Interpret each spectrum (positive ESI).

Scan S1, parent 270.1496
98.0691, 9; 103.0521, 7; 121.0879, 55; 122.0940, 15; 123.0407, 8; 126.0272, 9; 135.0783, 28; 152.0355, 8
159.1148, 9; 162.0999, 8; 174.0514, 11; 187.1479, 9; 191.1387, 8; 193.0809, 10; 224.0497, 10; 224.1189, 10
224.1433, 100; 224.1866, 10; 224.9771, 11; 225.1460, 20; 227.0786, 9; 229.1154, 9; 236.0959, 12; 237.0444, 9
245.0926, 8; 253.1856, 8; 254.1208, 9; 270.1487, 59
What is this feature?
Likely formula C17H19NO2 ([M+H]+, ion C17H20NO2+). Confidence 0.86. Retention time: 234 s.
Peak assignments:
- 121.0879: C8H11N+•
- 187.1479: C14H19+ (loss of C3HNO2)
- 224.1189: C16H16O+•
- 224.1433: C16H18N+ (loss of CH2O2)
- 270.1487: C17H20NO2+ (precursor)

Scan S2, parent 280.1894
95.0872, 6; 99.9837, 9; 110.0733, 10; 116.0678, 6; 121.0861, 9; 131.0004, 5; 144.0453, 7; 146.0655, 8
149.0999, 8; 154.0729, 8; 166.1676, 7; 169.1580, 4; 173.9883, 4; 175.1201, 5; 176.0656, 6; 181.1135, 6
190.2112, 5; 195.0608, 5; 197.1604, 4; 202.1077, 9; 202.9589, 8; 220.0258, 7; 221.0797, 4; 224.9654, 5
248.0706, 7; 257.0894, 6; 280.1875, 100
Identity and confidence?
The ion is C14H27NNaO3+. This ion alone may not settle the call. Retention time: 223 s.

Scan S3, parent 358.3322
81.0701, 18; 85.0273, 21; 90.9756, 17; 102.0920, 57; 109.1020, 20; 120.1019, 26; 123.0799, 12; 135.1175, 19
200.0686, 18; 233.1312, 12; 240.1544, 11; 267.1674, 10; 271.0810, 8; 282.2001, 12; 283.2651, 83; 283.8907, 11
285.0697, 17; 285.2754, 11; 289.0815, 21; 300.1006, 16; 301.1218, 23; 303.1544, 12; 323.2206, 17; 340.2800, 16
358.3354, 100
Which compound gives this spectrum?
Tentative composition C21H44NO3+. Retention time: 282 s.

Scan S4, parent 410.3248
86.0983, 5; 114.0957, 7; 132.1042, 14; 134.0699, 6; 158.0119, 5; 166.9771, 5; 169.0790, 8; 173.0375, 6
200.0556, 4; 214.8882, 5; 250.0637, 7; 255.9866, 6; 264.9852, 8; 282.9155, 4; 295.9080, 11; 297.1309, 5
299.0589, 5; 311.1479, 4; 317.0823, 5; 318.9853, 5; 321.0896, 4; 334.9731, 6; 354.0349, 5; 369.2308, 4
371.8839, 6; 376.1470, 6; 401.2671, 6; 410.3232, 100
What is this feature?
The ion is C22H45NNaO4+. This ion alone may not settle the call. Retention time: 275 s.

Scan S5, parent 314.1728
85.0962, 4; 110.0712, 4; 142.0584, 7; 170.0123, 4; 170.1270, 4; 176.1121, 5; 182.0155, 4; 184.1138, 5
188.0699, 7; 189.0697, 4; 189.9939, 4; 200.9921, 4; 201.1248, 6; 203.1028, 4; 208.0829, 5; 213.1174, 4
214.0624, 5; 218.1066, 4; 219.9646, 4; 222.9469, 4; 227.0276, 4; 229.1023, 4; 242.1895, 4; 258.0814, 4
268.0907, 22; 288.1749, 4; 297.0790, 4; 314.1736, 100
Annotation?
Tentative composition C19H24NO3+. A better scan would help confirm this. Retention time: 226 s.

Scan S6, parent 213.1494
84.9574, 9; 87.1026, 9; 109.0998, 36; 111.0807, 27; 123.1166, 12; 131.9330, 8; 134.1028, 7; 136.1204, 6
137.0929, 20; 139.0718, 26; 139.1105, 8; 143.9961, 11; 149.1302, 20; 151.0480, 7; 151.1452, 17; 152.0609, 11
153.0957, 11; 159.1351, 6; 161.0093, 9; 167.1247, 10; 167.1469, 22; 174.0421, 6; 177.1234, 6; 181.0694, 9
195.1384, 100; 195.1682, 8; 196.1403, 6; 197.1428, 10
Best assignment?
The ion is C12H21O3+. A better scan would help confirm this. Retention time: 218 s.

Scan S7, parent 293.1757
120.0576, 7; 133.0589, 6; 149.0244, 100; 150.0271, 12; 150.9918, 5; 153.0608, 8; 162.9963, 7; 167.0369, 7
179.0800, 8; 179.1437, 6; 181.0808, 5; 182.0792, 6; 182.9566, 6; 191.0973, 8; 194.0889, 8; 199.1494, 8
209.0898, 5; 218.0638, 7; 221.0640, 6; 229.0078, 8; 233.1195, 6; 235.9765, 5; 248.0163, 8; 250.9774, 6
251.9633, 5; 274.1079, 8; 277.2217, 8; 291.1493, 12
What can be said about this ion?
Tentative composition C17H25O4+. Class: Benzene and substituted derivatives. Confidence 0.59. Retention time: 290 s.
Peak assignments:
- 149.0244: C8H5O3+
- 179.1437: C12H19O+
- 199.1494: C15H19+ (loss of C2H6O4)
Structure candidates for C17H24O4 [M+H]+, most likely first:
- monoisononyl phthalate, CC(C)CCCCCCOC(=O)c1ccccc1C(=O)O: 0.09
- 2-nonoxycarbonylbenzoic acid, CCCCCCCCCOC(=O)c1ccccc1C(=O)O: 0.03
- other: 0.88

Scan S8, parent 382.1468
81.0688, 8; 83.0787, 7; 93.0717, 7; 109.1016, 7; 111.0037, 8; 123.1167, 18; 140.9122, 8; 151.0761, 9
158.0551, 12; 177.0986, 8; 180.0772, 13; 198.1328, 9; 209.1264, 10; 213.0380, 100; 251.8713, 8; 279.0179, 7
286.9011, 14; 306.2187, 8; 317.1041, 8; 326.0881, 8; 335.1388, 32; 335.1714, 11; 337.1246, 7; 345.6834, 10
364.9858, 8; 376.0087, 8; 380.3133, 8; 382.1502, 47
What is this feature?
Small ions: 123.1167 C9H15+, 109.1016 C8H13+. Retention time: 238 s.

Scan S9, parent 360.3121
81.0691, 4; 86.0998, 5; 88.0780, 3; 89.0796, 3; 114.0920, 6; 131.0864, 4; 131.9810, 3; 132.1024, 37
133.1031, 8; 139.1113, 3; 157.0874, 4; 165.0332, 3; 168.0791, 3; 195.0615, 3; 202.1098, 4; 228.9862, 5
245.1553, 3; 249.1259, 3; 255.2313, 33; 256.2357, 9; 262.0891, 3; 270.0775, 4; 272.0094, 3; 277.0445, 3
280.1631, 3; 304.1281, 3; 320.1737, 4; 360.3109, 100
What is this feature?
Likely formula C20H41NO4 ([M+H]+, ion C20H42NO4+). A better scan would help confirm this. Confidence 0.72. Retention time: 241 s.
Peak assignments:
- 81.0691: C6H9+
- 114.0920: C6H12NO+
- 131.0864: C10H11+
- 132.1024: C6H14NO2+
- 139.1113: C9H15O+
- 255.2313: C16H31O2+
- 360.3109: C20H42NO4+ (precursor)
Structure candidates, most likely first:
- 2-[bis(2-hydroxyethyl)amino]ethyl tetradecanoate, CCCCCCCCCCCCCC(=O)OCCN(CCO)CCO as [M+H]+: 0.14
- 6-oxo-6-tetradecan-7-yloxyhexanoic acid, CCCCCCCC(CCCCCC)OC(=O)CCCCC(=O)O as [M+NH4]+: 0.03
- other: 0.83

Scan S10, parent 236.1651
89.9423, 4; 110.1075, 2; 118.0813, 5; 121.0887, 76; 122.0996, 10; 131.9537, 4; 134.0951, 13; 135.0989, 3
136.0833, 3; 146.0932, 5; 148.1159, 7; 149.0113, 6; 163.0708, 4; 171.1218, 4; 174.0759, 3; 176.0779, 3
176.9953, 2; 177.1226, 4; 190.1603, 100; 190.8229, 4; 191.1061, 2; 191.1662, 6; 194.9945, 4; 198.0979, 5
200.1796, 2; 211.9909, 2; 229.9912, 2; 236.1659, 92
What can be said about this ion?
Likely formula C14H21NO2 ([M+H]+, ion C14H22NO2+). Class: Carboxylic acids and derivatives. A better scan would help confirm this. Confidence 0.86. Retention time: 232 s.
Peak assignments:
- 121.0887: C8H11N+•
- 190.1603: C13H20N+ (loss of CH2O2)
- 236.1659: C14H22NO2+ (precursor)

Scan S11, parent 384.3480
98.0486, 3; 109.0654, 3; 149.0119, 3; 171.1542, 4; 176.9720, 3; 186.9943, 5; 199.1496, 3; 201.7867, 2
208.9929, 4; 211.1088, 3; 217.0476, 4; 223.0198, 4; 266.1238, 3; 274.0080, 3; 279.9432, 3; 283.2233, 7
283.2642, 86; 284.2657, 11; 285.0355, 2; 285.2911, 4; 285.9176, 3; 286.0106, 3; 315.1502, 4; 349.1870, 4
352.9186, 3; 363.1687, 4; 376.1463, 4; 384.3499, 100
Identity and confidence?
Tentative composition C23H46NO3+. Confidence 0.73. Retention time: 296 s.
Peak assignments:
- 283.2642: C18H35O2+
- 384.3499: C23H46NO3+ (precursor)

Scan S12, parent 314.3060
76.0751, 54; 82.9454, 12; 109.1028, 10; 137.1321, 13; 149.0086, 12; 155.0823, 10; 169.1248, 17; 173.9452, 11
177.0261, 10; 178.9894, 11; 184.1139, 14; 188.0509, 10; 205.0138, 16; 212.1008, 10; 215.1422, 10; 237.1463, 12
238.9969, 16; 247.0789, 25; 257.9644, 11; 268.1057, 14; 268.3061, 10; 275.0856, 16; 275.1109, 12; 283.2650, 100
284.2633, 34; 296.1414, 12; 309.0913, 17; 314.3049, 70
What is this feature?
The ion is C19H40NO2+. Much of the strong signal is not assigned to this ion. Retention time: 282 s.

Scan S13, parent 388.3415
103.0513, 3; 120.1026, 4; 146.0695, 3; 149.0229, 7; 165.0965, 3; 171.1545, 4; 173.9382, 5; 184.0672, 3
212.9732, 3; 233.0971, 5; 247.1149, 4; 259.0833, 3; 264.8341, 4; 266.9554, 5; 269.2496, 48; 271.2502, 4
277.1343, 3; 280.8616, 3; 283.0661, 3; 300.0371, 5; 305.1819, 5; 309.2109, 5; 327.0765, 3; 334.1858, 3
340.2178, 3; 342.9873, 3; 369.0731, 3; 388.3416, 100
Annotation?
Tentative composition C22H46NO4+. Confidence 0.68. Retention time: 257 s.
Peak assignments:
- 120.1026: C5H14NO2+
- 269.2496: C17H33O2+
- 388.3416: C22H46NO4+ (precursor)

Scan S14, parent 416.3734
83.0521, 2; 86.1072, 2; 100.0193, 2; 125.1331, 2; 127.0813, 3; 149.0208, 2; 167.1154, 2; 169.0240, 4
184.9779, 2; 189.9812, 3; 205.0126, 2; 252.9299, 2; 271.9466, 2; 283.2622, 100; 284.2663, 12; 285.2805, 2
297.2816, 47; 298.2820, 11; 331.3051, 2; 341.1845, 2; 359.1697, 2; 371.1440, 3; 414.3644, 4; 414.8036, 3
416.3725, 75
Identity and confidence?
Tentative composition C24H50NO4+. A better scan would help confirm this. Confidence 0.74. Retention time: 299 s.
Peak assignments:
- 283.2622: C18H35O2+
- 416.3725: C24H50NO4+ (precursor)

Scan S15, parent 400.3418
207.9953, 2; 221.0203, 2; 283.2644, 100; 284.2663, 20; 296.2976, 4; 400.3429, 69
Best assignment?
The ion is C23H46NO4+. A better scan would help confirm this. Confidence 0.91. Retention time: 287 s.
Peak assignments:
- 283.2644: C18H35O2+
- 400.3429: C23H46NO4+ (precursor)

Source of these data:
Species named by the depositors: Homo sapiens
Acquired on: maXis
Study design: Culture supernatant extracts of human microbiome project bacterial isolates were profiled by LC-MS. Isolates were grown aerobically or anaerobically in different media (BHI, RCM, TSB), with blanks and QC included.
This injection: extract: SPE, 100% methanol elution; material: culture supernatant; method: C18 reverse phase, positive ESI, maXis Impact HD; setting: anaerobic; medium: tryptic soy broth
Dataset: HMP cultures full set
